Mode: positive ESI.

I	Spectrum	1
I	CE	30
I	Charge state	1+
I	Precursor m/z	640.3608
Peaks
86.096, 32
125.000, 13
184.073, 1000 = C5H15NO4P+
640.360, 31 = C33H55NO9P+ (precursor)
Interpretation: Tentative composition C33H55NO9P+. Retention 2.0 min.

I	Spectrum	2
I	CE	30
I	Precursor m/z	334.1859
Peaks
69.070, 95 = C5H9+
95.085, 94 = C7H11+
97.065, 297 = C6H9O+
99.044, 90 = C5H7O2+
101.060, 140 = C5H9O2+
109.065, 113 = C7H9O+
113.060, 244 = C6H9O2+
120.057, 1000 = C8H8O+•
123.117, 253 = C9H15+
131.070, 112 = C6H11O3+
Interpretation: Tentative composition C15H28NO7+. This scan alone may not settle the call. Retention 2.0 min.

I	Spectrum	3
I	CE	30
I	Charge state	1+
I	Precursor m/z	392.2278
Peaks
88.111, 856 = C5H14N+
97.065, 1000 = C6H9O+
99.044, 438 = C5H7O2+
111.080, 397 = C7H11O+
123.081, 437 = C8H11O+
149.023, 838 = C8H5O3+
276.003, 444
Interpretation: Tentative composition C18H34NO8+. This scan alone may not settle the call. Retention 2.0 min.

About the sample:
Species: Caenorhabditis elegans
Acquired on: Thermo Orbitrap ID-X Tribrid
Time: day 1 adult
Method: positive mode lipidomics, C18
Genotype: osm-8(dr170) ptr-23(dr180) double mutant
Medium: NGM plates with OP50, 51 mM NaCl
Material: whole worms (day 1 adults)
Sample metadata: sample source: C.Elegans tissue
Title: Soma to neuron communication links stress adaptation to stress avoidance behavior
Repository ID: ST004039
